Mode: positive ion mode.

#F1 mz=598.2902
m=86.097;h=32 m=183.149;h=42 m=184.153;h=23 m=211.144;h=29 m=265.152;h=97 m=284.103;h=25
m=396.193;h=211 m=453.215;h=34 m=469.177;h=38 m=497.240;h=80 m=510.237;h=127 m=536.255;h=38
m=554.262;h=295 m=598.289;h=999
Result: Best ion formula, uncertain: C25H45N5NaO8S+. tR 164 s.
Fragment ions: 86.097 C5H12N+; 183.149 C10H19N2O+; 184.153 C6H19N5Na+; 211.144 C11H19N2O2+; 265.152 C12H22N2NaO3+; 453.215 C19H34N4NaO5S+ (C6H11NO3 lost); 497.240 C21H38N4NaO6S+ (C4H7NO2 lost); 554.262 C23H41N5NaO7S+ (C2H4O lost); 598.289 C25H45N5NaO8S+ (precursor)

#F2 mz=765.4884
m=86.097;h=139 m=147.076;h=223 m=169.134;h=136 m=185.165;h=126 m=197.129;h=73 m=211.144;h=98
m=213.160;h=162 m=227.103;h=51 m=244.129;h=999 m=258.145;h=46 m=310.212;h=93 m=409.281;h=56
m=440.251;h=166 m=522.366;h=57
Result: Likely formula C37H64N8O9 ([M+H]+, ion C37H65N8O9+). tR 165 s.
Fragment ions: 86.097 C5H12N+; 147.076 C5H11N2O3+; 169.134 C9H17N2O+; 185.165 C10H21N2O+; 197.129 C10H17N2O2+; 211.144 C11H19N2O2+; 213.160 C11H21N2O2+; 227.103 C10H15N2O4+; 244.129 C10H18N3O4+; 258.145 C11H20N3O4+; 310.212 C16H28N3O3+; 440.251 C20H34N5O6+

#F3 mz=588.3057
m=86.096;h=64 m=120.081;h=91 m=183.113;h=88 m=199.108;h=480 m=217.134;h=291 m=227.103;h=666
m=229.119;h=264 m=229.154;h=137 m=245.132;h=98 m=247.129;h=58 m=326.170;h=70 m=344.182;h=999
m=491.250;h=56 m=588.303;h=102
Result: Low-mass fragments fit 120.081 C8H10N+, 86.096 C5H12N+. Formula: undetermined. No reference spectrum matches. tR 165 s.

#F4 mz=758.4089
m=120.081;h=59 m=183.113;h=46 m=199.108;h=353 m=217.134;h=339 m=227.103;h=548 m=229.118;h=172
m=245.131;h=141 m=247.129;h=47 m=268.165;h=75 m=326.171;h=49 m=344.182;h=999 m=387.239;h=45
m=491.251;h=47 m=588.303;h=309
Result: Likely formula C37H55N7O10 ([M+H]+, ion C37H56N7O10+). tR 165 s.
Fragment ions: 120.081 C8H10N+; 183.113 C9H15N2O2+; 199.108 C9H15N2O3+; 217.134 C13H17N2O+; 227.103 C10H15N2O4+; 229.118 C10H17N2O4+; 247.129 C10H19N2O5+; 268.165 C13H22N3O3+; 326.171 C15H24N3O5+; 344.182 C15H26N3O6+; 387.239 C21H31N4O3+; 491.251 C24H35N4O7+; 588.303 C29H42N5O8+ (C8H14N2O2 lost)
Candidates for C37H55N7O10 [M+H]+, with the chance of each: CC(NC(=O)C(N)C(C)C)C(=O)N1CCCC1C(=O)NC(Cc1ccccc1)C(=O)N1CCCC1C(=O)NC(CCC(=O)O)C(=O)NC(C(=O)O)C(C)C (in silico): 15%; none of these: 85%

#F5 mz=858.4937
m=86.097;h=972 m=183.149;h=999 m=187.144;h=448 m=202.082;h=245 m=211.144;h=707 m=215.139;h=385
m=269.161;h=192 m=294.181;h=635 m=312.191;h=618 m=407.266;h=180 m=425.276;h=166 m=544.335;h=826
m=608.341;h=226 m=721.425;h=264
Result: Low-mass fragments fit 86.097 C5H12N+. Formula: undetermined. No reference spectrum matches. tR 166 s.

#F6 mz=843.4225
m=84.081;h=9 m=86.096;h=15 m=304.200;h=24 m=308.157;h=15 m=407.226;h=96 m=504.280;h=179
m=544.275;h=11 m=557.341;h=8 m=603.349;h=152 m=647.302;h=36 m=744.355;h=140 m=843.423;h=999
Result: Best ion formula, uncertain: C38H60N8NaO12+. tR 167 s.
Fragment ions: 84.081 C5H10N+; 86.096 C5H12N+; 304.200 C15H27N3NaO2+; 308.157 C10H22N5O6+; 843.423 C38H60N8NaO12+ (precursor)
Candidates for C38H60N8O12 [M+Na]+, with the chance of each: CC(C)CC(NC(=O)C(NC(=O)C1CCCN1C(=O)C(CCC(=O)O)NC(=O)C1CCC(=O)N1)C(C)C)C(=O)NCC(=O)N1CCCC1C(=O)NC(C(=O)O)C(C)C (in silico): 10%; none of these: 90%

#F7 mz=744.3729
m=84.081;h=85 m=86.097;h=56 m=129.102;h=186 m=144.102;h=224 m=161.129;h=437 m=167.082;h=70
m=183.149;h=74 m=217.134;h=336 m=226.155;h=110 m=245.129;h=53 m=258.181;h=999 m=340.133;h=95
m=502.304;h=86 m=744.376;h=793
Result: Low-mass fragments fit 167.082 C8H11N2O2+, 161.129 C7H17N2O2+, 144.102 C7H14NO2+, 129.102 C6H13N2O+, 86.097 C5H12N+, 84.081 C5H10N+. Formula: undetermined. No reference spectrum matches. tR 167 s.

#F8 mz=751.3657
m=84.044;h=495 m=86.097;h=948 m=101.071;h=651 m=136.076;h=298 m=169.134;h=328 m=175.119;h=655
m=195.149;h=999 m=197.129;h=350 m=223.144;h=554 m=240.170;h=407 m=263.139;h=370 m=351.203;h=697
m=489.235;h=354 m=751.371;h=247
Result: [M+H]+ of C38H50N6O10; probably CC(C)C(NC(=O)C1CCCN1C(=O)C(N)Cc1ccc(O)cc1)C(=O)NC(CCC(=O)O)C(=O)N1CCCC1C(=O)NC(Cc1ccccc1)C(=O)O or a near isomer. Likely class: Carboxylic acids and derivatives. A better scan would help confirm this. tR 168 s.
Fragment ions: 84.044 C4H6NO+; 86.097 C5H12N+; 101.071 C4H9N2O+; 136.076 C8H10NO+; 169.134 C9H17N2O+; 175.119 C6H15N4O2+; 195.149 C11H19N2O+; 197.129 C10H17N2O2+; 223.144 C12H19N2O2+; 240.170 C12H22N3O2+; 263.139 C14H19N2O3+; 489.235 C24H33N4O7+; 751.371 C38H51N6O10+ (precursor)
Candidates for C38H50N6O10 [M+H]+, with the chance of each: CC(C)C(NC(=O)C1CCCN1C(=O)C(N)Cc1ccc(O)cc1)C(=O)NC(CCC(=O)O)C(=O)N1CCCC1C(=O)NC(Cc1ccccc1)C(=O)O: 72%; none of these: 28%

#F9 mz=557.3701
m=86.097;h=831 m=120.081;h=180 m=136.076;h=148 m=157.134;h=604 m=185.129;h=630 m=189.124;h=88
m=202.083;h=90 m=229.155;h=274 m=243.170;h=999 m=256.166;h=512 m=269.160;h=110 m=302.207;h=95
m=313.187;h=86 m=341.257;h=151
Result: Low-mass fragments fit 157.134 C8H17N2O+, 136.076 C8H10NO+, 120.081 C8H10N+, 86.097 C5H12N+. Tentative formulas, best first: C31H49N4O5+ (96% of fragment height). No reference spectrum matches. tR 168 s.

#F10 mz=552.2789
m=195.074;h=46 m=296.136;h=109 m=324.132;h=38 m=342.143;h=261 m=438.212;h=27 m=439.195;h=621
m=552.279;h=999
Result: [M+Na]+ of C27H39N5O6; a weak lead is CC(C)CC(NC(=O)C1CCCN1C(=O)C(Cc1ccccc1)NC(=O)C1CCCN1C(=O)CN)C(=O)O or something close to it. Likely class: Polypeptides. tR 169 s.
Fragment ions: 195.074 C7H12N2NaO3+; 324.132 C16H19N3NaO3+; 342.143 C16H21N3NaO4+; 438.212 C21H29N5NaO4+ (C6H10O2 lost); 439.195 C21H28N4NaO5+ (C6H11NO lost); 552.279 C27H39N5NaO6+ (precursor)
Candidates for C27H39N5O6 [M+Na]+, with the chance of each: CCC(C)C(NC(=O)C1CCCN1C(=O)C(Cc1ccccc1)NC(=O)C1CCCN1C(=O)CN)C(=O)O: 30%; CC(C)CC(NC(=O)C1CCCN1C(=O)C(Cc1ccccc1)NC(=O)C1CCCN1C(=O)CN)C(=O)O: 19%; none of these: 51%

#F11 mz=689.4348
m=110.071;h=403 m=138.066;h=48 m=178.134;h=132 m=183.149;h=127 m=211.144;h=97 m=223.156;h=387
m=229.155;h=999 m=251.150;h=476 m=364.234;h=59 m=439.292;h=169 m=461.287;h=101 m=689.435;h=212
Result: [M+H]+ of C34H56N8O7; a weak lead is CC(C)CC(NC(=O)C1CCCN1C(=O)C(CC(C)C)NC(=O)C1CCCN1C(=O)C(CC(C)C)NC(=O)C(N)Cc1cnc[nH]1)C(=O)O or something close to it. tR 169 s.
Fragment ions: 110.071 C5H8N3+; 138.066 C6H8N3O+; 178.134 C10H16N3+; 183.149 C10H19N2O+; 211.144 C11H19N2O2+; 223.156 C11H19N4O+; 229.155 C11H21N2O3+; 251.150 C12H19N4O2+; 461.287 C23H37N6O4+; 689.435 C34H57N8O7+ (precursor)
Candidates for C34H56N8O7 [M+H]+, with the chance of each: CC(C)CC(NC(=O)C1CCCN1C(=O)C(CC(C)C)NC(=O)C1CCCN1C(=O)C(CC(C)C)NC(=O)C(N)Cc1cnc[nH]1)C(=O)O: 31%; CC(C)CC(N)C(=O)NC(Cc1cnc[nH]1)C(=O)NC(CC(C)C)C(=O)N1CCCC1C(=O)NC(CC(C)C)C(=O)N1CCCC1C(=O)O: 4%; none of these: 65%

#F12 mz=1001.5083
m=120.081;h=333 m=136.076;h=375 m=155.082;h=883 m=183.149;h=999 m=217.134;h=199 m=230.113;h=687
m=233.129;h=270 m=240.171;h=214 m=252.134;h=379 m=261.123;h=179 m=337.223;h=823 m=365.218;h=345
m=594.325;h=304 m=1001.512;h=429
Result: [M+H]+ of C50H68N10O12; a weak lead is CCC(C)C(NC(=O)C1CCCN1C(=O)CNC(=O)C1CCCN1C(=O)C(Cc1ccccc1)NC(=O)C1CCCN1C(=O)C(N)Cc1ccc(O)cc1)C(=O)N1CCCC1C(=O)NC(CC(N)=O)C(=O)O or something close to it. tR 170 s.
Fragment ions: 120.081 C8H10N+; 136.076 C8H10NO+; 155.082 C7H11N2O2+; 183.149 C10H19N2O+; 217.134 C13H17N2O+; 230.113 C9H16N3O4+; 233.129 C13H17N2O2+; 240.171 C12H22N3O2+; 252.134 C12H18N3O3+; 261.123 C14H17N2O3+; 365.218 C18H29N4O4+; 1001.512 C50H69N10O12+ (precursor)
Candidates for C50H68N10O12 [M+H]+, with the chance of each: CCC(C)C(NC(=O)C1CCCN1C(=O)CNC(=O)C1CCCN1C(=O)C(Cc1ccccc1)NC(=O)C1CCCN1C(=O)C(N)Cc1ccc(O)cc1)C(=O)N1CCCC1C(=O)NC(CC(N)=O)C(=O)O: 39%; none of these: 61%

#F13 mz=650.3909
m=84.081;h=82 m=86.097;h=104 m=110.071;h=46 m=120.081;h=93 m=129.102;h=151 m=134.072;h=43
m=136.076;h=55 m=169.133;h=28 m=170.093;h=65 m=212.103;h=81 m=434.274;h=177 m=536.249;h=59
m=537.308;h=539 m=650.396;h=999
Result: Low-mass fragments fit 170.093 C7H12N3O2+, 169.133 C9H17N2O+, 136.076 C8H10NO+, 129.102 C6H13N2O+, 120.081 C8H10N+, 110.071 C5H8N3+, 86.097 C5H12N+, 84.081 C5H10N+. Formula: undetermined. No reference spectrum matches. tR 170 s.

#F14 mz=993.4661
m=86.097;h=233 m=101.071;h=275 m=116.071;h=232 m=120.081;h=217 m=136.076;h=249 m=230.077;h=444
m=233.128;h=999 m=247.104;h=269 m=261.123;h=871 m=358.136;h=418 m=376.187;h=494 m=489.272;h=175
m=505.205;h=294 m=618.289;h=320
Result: Likely formula C47H64N10O14 ([M+H]+, ion C47H65N10O14+). tR 170 s.
Fragment ions: 86.097 C5H12N+; 101.071 C4H9N2O+; 116.071 C5H10NO2+; 120.081 C8H10N+; 136.076 C8H10NO+; 230.077 C8H12N3O5+; 233.128 C13H17N2O2+; 247.104 C8H15N4O5+; 261.123 C14H17N2O3+; 376.187 C19H26N3O5+

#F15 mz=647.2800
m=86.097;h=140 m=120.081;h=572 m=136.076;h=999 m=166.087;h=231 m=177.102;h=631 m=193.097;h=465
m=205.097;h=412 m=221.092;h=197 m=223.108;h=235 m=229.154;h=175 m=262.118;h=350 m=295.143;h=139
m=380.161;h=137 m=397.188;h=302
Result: Low-mass fragments fit 166.087 C9H12NO2+, 136.076 C8H10NO+, 120.081 C8H10N+, 86.097 C5H12N+. Formula: undetermined. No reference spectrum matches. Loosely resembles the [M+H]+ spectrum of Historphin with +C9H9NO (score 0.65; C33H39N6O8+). tR 170 s.

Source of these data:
Sample origin: Bacillus subtilis
MS platform: Q-Exactive
Study design: LC-MS/MS data from Bacillus subtilis cultures used as test data for an MZmine and GNPS tutorial. The design compares a wild type with a surfactin (srf) knockout and a post-interaction sample.
Run details: genotype: wild type
Study: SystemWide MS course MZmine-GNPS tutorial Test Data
Keywords: Metabolomics, MZmine, GNPS, test data
MassIVE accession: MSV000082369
